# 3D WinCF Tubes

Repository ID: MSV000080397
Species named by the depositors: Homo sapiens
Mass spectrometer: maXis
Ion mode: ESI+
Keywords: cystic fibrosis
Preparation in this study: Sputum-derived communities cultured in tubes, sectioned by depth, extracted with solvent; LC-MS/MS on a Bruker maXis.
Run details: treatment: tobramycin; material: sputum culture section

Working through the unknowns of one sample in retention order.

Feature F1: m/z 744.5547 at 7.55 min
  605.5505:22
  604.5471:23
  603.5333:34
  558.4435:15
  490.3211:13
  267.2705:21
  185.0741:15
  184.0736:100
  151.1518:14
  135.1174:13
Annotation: Fragment formulas: 605.5505 C39H73O4+, 603.5333 C39H71O4+. Tentative composition C41H79NO8P+. (p = 0.74)

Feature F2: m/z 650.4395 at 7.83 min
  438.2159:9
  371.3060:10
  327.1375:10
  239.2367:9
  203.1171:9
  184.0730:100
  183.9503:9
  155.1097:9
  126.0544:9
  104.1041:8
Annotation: Likely the lipid PC 25:1;O (C33H64NO9P, [M+H]+). (p = 0.74)

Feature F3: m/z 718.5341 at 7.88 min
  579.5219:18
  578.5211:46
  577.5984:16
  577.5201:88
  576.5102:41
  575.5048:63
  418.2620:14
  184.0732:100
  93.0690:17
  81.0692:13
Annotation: Assigned ions: 578.5211 C33H73NO4P+, 577.5201 C37H69O4+, 576.5102 C33H71NO4P+, 575.5048 C37H67O4+. Tentative composition C39H77NO8P+. Class: Glycerophospholipids. (p = 0.81)

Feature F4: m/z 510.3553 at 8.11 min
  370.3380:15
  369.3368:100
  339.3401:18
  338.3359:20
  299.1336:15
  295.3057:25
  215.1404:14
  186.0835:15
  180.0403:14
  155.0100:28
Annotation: Fragments: 369.3368 C23H45O3+, 155.0100 C3H8O5P+. Tentative composition C25H53NO7P+. Class: Glycerophospholipids. (p = 0.81)

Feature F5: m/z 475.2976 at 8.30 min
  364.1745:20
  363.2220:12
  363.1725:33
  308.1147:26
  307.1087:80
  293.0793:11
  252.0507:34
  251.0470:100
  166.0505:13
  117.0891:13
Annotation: Tentative composition C28H44O4P+. Class: Organic phosphoric acids and derivatives. (p = 0.80).
Possible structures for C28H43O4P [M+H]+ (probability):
- 0.20 CC(C)(C)CC(C)(C)c1ccc(OP(=O)(O)Oc2ccc(C(C)(C)CC(C)(C)C)cc2)cc1
- 0.10 bis(2,4-ditert-butylphenyl) hydrogen phosphate, CC(C)(C)c1ccc(OP(=O)(O)Oc2ccc(C(C)(C)C)cc2C(C)(C)C)c(C(C)(C)C)c1
- 0.05 bis(4-tert-butylphenyl) 2-ethylhexyl phosphate, CCCCC(CC)COP(=O)(Oc1ccc(C(C)(C)C)cc1)Oc1ccc(C(C)(C)C)cc1
- 0.65 other

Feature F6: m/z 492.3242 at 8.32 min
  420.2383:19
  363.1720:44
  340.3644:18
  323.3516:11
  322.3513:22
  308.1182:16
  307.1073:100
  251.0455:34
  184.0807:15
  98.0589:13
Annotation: Tentative composition C28H47NO4P+. Another ion of the same compound would help confirm this. (p = 0.74)

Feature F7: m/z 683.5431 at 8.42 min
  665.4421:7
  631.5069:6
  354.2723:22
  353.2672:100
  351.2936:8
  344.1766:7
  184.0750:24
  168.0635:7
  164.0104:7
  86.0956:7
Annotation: Composition C38H76NaO8+; not identified further. A better scan would help confirm this. (p = 0.92)

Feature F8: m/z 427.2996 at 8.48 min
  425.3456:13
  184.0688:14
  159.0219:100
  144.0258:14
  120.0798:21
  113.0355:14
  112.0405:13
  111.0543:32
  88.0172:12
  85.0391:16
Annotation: Low-mass fragments fit 85.0391 C3H5N2O+.

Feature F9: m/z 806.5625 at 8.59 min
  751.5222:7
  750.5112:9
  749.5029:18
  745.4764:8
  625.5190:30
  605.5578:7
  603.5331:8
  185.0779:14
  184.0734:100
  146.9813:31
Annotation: Tentatively the lipid PC 38:6 (C46H80NO8P, [M+H]+). (p = 0.58)

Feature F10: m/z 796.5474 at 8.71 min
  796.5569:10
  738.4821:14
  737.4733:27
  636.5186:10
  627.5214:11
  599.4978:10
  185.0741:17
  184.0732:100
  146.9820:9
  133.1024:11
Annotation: Fragment formulas: 737.4733 C41H70O9P+, 636.5186 C38H70NO6+. Likely the lipid PC 36:5;O (C44H78NO9P, [M+H]+). (p = 0.74)

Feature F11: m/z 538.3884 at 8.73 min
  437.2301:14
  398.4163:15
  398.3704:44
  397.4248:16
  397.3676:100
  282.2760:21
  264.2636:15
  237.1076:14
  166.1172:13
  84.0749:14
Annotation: Assigned ions: 397.3676 C25H49O3+, 282.2760 C18H36NO+. Tentative composition C27H57NO7P+.

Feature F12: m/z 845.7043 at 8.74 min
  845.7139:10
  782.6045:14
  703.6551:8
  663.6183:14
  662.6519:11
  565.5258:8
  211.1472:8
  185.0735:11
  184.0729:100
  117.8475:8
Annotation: Tentatively the lipid PC O-40:2 (C48H94NO7P, [M+NH4]+). A better scan would help confirm this. (p = 0.68)

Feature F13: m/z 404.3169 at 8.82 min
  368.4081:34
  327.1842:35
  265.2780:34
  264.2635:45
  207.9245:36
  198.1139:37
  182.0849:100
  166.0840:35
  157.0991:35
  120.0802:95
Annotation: Tentative composition C25H42NO3+. A better scan would help confirm this. Much of the strong signal is not assigned to this ion.

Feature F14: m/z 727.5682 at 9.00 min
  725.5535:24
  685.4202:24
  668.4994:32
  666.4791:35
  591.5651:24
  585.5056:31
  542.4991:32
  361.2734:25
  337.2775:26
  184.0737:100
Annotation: Tentative composition C41H80N2O6P+. A better scan would help confirm this. (p = 0.71)

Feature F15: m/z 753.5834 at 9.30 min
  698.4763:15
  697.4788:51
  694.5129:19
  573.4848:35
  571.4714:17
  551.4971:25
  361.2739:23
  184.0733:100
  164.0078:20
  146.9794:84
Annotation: Tentative composition C43H82N2O6P+. A better scan would help confirm this.

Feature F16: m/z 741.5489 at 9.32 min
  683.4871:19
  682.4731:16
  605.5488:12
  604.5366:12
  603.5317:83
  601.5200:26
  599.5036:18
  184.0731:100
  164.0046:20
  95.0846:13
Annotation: Tentative composition C41H78N2O7P+.

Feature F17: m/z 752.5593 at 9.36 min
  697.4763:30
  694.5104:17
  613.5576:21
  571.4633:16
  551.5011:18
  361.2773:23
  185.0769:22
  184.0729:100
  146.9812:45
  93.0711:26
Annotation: Fragment formulas: 694.5104 C40H73NO6P+, 613.5576 C41H73O3+, 551.5011 C35H67O4+. Tentative composition C43H79NO7P+. Class: Glycerophospholipids. (p = 0.74)

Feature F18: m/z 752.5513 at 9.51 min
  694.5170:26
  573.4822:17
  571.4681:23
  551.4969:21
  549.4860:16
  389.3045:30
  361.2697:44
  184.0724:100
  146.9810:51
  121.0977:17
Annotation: Tentative composition C43H79NO7P+. A better scan would help confirm this. (p = 0.62)

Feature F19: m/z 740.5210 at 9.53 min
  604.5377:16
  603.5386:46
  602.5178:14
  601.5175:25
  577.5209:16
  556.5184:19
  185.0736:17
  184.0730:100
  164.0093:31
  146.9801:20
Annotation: Peaks explained: 601.5175 C39H69O4+, 164.0093 C4H7NO4P+. Tentative composition C41H75NO8P+. (p = 0.81)

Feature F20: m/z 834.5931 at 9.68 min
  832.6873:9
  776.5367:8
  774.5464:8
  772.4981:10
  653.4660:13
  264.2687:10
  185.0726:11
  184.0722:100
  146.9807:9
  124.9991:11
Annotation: Tentatively the lipid PC 40:6 (C48H84NO8P, [M+H]+). (p = 0.59)

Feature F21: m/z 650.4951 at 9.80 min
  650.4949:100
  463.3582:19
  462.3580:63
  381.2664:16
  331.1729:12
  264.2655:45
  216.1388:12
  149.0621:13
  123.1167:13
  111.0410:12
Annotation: Tentative composition C36H69NNaO7+. Another ion of the same compound would help confirm this.

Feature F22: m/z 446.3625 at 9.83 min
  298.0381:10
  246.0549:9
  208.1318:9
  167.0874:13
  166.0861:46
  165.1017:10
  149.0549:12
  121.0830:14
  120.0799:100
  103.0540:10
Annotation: Peaks explained: 208.1318 C12H18NO2+, 166.0861 C9H12NO2+, 120.0799 C8H10N+, 103.0540 C8H7+. Likely formula C28H47NO3 ([M+H]+, ion C28H48NO3+). Class: Carboxylic acids and derivatives. (p = 0.83).
Possible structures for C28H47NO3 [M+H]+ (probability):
- 0.08 2-(nonadecanoylamino)-3-phenylpropanoic acid, CCCCCCCCCCCCCCCCCCC(=O)NC(Cc1ccccc1)C(=O)O (in silico)
- 0.03 methyl (2S)-2-(octadecanoylamino)-3-phenylpropanoate, CCCCCCCCCCCCCCCCCC(=O)NC(Cc1ccccc1)C(=O)OC (in silico)
- 0.89 other

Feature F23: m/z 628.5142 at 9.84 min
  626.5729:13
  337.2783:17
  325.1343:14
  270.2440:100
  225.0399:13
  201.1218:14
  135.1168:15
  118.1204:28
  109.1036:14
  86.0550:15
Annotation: Tentative composition C36H70NO7+.

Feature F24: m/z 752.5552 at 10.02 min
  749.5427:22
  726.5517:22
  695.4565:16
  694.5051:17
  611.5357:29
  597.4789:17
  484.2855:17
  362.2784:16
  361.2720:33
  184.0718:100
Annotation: Tentative composition C43H79NO7P+. (p = 0.57)

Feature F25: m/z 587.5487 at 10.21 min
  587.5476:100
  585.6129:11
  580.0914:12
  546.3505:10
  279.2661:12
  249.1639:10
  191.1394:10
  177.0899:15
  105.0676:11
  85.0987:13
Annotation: Composition C36H72N2NaO2+; not identified further. Another ion of the same compound would help confirm this.

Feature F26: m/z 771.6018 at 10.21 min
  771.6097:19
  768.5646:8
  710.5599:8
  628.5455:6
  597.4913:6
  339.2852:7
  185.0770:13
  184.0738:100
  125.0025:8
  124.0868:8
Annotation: Assigned ions: 597.4913 C31H70N2O6P+, 339.2852 C21H39O3+. Tentative composition C43H84N2O7P+. (p = 0.57)

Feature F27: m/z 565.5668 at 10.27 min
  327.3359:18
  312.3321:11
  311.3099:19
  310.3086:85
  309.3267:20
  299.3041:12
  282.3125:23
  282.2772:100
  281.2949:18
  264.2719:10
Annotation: Tentative composition C36H73N2O2+. (p = 0.68).
Possible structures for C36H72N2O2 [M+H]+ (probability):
- 0.29 N-[2-(hexadecanoylamino)ethyl]octadecanamide, CCCCCCCCCCCCCCCCCC(=O)NCCNC(=O)CCCCCCCCCCCCCCC
- 0.09 N-[4-(hexadecanoylamino)butyl]hexadecanamide, CCCCCCCCCCCCCCCC(=O)NCCCCNC(=O)CCCCCCCCCCCCCCC
- 0.62 other

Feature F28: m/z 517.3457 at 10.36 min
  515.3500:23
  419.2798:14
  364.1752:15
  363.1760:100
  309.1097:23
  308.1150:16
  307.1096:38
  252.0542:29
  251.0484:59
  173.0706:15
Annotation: Composition C31H50O4P+; not identified further. A better scan would help confirm this. Much of the strong signal is not assigned to this ion.

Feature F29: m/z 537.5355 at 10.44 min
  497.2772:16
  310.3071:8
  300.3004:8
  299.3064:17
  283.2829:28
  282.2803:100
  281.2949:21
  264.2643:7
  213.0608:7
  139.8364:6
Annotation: Fragments: 299.3064 C18H39N2O+, 282.2803 C18H36NO+, 281.2949 C18H37N2+. Tentative composition C34H69N2O2+. (p = 0.57).
Possible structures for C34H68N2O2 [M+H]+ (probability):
- 0.29 N-[2-(hexadecanoylamino)ethyl]hexadecanamide, CCCCCCCCCCCCCCCC(=O)NCCNC(=O)CCCCCCCCCCCCCCC
- 0.71 other

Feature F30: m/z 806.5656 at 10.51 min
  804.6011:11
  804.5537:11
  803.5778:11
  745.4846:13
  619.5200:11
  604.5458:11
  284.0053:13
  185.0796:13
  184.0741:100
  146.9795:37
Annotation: Likely the lipid PC 38:6 (C46H80NO8P, [M+H]+). (p = 0.74)

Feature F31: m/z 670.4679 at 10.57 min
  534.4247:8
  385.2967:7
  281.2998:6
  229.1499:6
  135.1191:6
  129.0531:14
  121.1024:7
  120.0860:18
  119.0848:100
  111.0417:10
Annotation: Tentative composition C40H64NO7+. (p = 0.57)

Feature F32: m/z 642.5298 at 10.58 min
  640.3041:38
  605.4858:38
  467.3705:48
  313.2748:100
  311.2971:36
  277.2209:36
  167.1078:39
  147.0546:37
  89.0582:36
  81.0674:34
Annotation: Tentative composition C37H72NO7+. The call may need more than this one scan.

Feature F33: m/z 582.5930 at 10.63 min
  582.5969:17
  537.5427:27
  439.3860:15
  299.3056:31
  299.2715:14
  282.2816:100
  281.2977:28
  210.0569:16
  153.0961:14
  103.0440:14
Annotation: Composition C36H76N3O2+; not identified further. Another ion of the same compound would help confirm this.

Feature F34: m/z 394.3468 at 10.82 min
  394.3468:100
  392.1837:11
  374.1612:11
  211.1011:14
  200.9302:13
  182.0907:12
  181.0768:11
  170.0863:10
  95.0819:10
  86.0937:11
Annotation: Tentative composition C28H44N+. A better scan would help confirm this.
